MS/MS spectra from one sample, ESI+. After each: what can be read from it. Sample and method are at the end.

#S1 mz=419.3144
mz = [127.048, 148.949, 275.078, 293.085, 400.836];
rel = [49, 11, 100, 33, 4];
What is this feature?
Tentative composition C26H43O4+. Some main peaks are unassigned, so the spectrum may be mixed. RT 14.2 min.

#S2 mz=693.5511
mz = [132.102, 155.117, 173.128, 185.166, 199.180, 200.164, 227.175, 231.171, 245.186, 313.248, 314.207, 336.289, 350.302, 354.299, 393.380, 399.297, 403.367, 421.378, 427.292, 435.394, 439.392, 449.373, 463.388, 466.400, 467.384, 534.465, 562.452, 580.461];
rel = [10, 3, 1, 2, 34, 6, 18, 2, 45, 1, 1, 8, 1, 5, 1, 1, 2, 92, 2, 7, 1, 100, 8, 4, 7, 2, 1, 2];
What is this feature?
Ranked ion formulas (unconfirmed): C37H78N2O7P+ (94% of fragment height). Low-mass fragments fit 132.102 C6H14NO2+. RT 14.3 min.

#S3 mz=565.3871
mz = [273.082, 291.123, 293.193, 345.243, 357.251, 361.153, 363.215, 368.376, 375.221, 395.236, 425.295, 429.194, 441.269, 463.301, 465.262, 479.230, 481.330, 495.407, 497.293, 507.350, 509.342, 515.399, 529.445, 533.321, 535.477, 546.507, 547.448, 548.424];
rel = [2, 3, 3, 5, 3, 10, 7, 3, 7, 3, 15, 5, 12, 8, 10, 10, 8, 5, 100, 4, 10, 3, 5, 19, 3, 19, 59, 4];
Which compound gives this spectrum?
The ion is C36H53O5+. A better scan would help confirm this. Some main peaks are unassigned, so the spectrum may be mixed. RT 14.3 min.

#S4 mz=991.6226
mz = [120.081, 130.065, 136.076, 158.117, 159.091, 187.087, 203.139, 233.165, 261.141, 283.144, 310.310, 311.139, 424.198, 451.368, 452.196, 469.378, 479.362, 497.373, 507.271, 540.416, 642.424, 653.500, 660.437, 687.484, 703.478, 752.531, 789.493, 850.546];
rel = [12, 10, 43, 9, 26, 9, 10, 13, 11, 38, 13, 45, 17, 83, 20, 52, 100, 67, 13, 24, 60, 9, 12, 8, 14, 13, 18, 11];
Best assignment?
Low-mass fragments fit 159.091 C10H11N2+, 158.117 C8H16NO2+, 136.076 C8H10NO+, 130.065 C9H8N+, 120.081 C8H10N+. Often a marker: 159.091 (tryptophan immonium), 136.076 (tyrosine immonium); isomers are possible. RT 14.3 min.

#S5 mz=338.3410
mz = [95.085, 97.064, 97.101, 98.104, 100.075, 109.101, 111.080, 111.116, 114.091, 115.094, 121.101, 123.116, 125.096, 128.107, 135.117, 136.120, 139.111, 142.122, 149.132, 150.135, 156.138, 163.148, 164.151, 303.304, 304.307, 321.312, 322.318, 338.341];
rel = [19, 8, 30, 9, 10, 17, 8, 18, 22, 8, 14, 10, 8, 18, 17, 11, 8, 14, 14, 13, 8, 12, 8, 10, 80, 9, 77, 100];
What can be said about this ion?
The ion is C22H44NO+. RT 14.3 min.
Assigned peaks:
- 95.085: C7H11+
- 97.064: C6H9O+
- 97.101: C7H13+
- 100.075: C5H10NO+
- 109.101: C8H13+
- 111.080: C7H11O+
- 111.116: C8H15+
- 114.091: C6H12NO+
- 121.101: C9H13+
- 123.116: C9H15+
- 125.096: C8H13O+
- 128.107: C7H14NO+
- 135.117: C10H15+
- 139.111: C9H15O+
- 142.122: C8H16NO+
- 149.132: C11H17+
- 156.138: C9H18NO+
- 163.148: C12H19+
- 303.304: C22H39+
- 338.341: C22H44NO+ precursor

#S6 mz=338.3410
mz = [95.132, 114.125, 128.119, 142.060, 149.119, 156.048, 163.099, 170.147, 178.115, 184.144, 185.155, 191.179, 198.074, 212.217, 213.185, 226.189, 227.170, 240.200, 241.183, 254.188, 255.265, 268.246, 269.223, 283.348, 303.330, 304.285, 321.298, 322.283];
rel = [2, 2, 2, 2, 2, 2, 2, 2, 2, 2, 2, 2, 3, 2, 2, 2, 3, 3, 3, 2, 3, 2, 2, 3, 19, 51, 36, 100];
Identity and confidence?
Tentative composition C22H44NO+. A better scan would help confirm this. Some main peaks are unassigned, so the spectrum may be mixed. RT 14.3 min.

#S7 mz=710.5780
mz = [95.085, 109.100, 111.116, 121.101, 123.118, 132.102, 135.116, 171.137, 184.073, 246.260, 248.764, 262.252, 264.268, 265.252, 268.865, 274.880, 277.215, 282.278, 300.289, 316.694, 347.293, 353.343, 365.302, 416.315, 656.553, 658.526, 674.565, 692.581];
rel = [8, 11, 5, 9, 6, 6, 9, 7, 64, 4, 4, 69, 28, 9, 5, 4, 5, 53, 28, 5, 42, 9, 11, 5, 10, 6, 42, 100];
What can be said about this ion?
Low-mass fragments fit 135.116 C10H15+, 132.102 C6H14NO2+, 121.101 C9H13+, 111.116 C8H15+, 109.100 C8H13+, 95.085 C7H11+. RT 14.3 min.

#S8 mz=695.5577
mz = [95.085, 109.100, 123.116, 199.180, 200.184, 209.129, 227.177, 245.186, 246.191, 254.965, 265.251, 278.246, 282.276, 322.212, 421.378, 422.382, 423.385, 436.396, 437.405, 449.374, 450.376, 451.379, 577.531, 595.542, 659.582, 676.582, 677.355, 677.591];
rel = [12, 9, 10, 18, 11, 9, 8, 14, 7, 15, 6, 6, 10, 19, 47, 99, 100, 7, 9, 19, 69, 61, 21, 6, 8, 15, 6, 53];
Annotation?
Reads as inorganic or metal-containing ion. A better scan would help confirm this. RT 14.3 min.

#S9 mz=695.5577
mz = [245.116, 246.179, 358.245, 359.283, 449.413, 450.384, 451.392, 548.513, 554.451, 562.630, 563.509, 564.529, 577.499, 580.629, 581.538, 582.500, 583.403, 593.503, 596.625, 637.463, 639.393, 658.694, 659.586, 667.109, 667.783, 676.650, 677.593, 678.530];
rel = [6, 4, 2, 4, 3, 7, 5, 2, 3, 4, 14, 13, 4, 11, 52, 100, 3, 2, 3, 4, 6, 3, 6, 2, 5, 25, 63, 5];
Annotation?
Reads as inorganic or metal-containing ion. RT 14.3 min.

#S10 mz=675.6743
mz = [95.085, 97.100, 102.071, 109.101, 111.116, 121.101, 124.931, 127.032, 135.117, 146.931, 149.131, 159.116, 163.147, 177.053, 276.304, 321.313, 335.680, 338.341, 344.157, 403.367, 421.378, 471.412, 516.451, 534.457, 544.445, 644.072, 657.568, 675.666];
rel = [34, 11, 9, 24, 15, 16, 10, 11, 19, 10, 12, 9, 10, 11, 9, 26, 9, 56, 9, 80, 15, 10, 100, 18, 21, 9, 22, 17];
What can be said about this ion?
Tentative composition C44H87N2O2+. This ion alone may not settle the call. RT 14.3 min.

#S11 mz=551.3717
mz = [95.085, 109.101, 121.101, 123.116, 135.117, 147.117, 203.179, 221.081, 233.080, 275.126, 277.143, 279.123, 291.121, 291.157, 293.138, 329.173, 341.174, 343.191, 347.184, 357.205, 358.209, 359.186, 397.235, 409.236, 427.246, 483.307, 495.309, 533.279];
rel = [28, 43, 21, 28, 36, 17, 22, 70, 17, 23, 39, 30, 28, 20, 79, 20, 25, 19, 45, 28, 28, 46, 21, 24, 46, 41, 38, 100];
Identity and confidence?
Tentative composition C35H51O5+. Class: Prenol lipids. RT 14.3 min.
Chance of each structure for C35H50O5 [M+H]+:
- CC(C)=CCCC1(C)C(CC=C(C)C)CC2(CC=C(C)C)C(=O)C1(C(=O)C(C)C)C(=O)C1=C2OC(C)(C)C2OC12 (in silico), p=6%
- CC(C)=CCCC(C)=CCC12CC3C(C4OC4(C)C)C(CC=C(C)C)(C1=O)C(=O)C(C(=O)C(C)C)(C2=O)C3(C)C, p=4%
- none of these, p=90%
Assigned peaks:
- 95.085: C7H11+
- 109.101: C8H13+
- 121.101: C9H13+
- 123.116: C9H15+
- 135.117: C10H15+
- 147.117: C11H15+
- 203.179: C15H23+
- 221.081: C12H13O4+
- 233.080: C13H13O4+
- 275.126: C16H19O4+
- 277.143: C16H21O4+
- 279.123: C15H19O5+
- 291.121: C16H19O5+
- 291.157: C17H23O4+
- 293.138: C16H21O5+
- 329.173: C20H25O4+
- 341.174: C21H25O4+
- 347.184: C20H27O5+
- 357.205: C22H29O4+
- 397.235: C25H33O4+
- 409.236: C26H33O4+
- 427.246: C26H35O5+
- 483.307: C30H43O5+
- 495.309: C31H43O5+

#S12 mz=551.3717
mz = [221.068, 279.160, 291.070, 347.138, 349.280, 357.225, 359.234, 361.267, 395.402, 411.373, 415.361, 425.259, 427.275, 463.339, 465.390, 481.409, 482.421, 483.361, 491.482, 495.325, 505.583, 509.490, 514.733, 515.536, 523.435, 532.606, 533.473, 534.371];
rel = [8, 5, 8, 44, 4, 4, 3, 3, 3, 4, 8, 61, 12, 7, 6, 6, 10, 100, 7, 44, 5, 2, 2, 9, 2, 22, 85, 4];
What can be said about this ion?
Tentative composition C35H51O5+. A better scan would help confirm this. Some main peaks are unassigned, so the spectrum may be mixed. RT 14.3 min.

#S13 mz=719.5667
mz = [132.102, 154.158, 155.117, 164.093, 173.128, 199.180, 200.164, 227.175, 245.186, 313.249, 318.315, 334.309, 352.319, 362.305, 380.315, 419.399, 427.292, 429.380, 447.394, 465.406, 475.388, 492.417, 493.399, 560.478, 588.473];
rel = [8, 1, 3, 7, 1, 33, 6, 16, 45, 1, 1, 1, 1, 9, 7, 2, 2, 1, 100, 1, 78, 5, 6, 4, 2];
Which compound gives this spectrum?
Ranked ion formulas (unconfirmed): C39H80N2O7P+ (96% of fragment height). Top candidate: [M+H]+ of C39H79N2O7P. If C39H80N2O7P+: peaks explained: 493.399 C27H58O5P+, 492.417 C27H59NO4P+, 475.388 C27H56O4P+, 447.394 C26H56O3P+, 380.315 C23H42NO3+, 362.305 C23H40NO2+, 245.186 C12H25N2O3+, 227.175 C12H23N2O2+, 200.164 C11H22NO2+, 199.180 C11H23N2O+, 132.102 C6H14NO2+. RT 14.4 min.

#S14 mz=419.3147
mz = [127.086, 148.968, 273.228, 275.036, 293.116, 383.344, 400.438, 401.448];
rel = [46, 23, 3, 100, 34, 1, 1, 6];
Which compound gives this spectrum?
Tentative composition C26H43O4+. A better scan would help confirm this. Some main peaks are unassigned, so the spectrum may be mixed. RT 14.4 min.

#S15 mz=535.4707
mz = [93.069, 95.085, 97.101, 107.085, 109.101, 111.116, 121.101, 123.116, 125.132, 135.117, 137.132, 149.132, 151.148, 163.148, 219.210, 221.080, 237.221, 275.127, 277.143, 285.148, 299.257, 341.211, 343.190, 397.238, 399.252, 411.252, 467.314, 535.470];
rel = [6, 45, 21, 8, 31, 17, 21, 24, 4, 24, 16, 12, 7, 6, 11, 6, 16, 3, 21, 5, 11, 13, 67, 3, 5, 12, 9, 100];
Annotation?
Low-mass fragments fit 163.148 C12H19+, 151.148 C11H19+, 149.132 C11H17+, 137.132 C10H17+, 135.117 C10H15+, 125.132 C9H17+, 123.116 C9H15+, 121.101 C9H13+, 111.116 C8H15+, 109.101 C8H13+, 107.085 C8H11+, 97.101 C7H13+, 95.085 C7H11+, 93.069 C7H9+. RT 14.4 min.

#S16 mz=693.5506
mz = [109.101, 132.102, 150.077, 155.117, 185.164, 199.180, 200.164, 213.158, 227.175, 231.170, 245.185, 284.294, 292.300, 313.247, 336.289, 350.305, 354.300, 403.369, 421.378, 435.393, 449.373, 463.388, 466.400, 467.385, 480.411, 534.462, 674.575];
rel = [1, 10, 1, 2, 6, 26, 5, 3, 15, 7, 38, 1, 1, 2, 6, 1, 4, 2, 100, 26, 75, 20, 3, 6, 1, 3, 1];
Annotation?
Ranked ion formulas (unconfirmed): C37H78N2O7P+ (100% of fragment height). Low-mass fragments fit 132.102 C6H14NO2+. RT 14.4 min.

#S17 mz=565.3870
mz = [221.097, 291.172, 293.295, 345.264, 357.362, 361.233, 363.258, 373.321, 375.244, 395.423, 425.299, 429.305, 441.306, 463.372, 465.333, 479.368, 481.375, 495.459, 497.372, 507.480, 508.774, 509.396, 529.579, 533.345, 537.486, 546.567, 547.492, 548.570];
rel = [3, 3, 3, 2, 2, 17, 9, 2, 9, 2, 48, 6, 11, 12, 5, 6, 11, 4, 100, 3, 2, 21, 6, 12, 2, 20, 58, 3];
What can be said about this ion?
Tentative composition C36H53O5+. A better scan would help confirm this. Some main peaks are unassigned, so the spectrum may be mixed. RT 14.4 min.

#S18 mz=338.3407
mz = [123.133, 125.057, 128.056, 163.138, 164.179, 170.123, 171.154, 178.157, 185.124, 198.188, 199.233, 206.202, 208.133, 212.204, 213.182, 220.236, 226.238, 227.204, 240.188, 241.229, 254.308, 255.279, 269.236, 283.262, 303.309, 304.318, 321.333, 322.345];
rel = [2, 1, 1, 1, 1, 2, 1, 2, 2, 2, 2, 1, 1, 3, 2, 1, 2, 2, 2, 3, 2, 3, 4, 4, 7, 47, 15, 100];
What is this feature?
Tentative composition C22H44NO+. RT 14.5 min.

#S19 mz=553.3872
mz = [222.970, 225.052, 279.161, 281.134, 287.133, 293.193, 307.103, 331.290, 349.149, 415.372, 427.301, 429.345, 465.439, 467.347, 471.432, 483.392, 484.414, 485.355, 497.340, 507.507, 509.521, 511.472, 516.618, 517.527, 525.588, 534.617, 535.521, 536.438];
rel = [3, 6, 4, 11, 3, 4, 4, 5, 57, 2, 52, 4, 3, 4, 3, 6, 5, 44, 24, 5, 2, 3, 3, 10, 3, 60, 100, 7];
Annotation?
Tentative composition C35H53O5+. A better scan would help confirm this. Some main peaks are unassigned, so the spectrum may be mixed. RT 14.5 min.

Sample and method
Source given for the study: soil microbial community
MS platform: LTQ Orbitrap Velos Pro
Study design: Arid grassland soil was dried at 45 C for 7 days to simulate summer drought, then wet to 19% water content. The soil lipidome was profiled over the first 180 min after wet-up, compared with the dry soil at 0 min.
Time: 20 min after wet-up
Method: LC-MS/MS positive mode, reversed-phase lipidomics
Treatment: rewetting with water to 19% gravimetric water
Material: arid grassland soil
Data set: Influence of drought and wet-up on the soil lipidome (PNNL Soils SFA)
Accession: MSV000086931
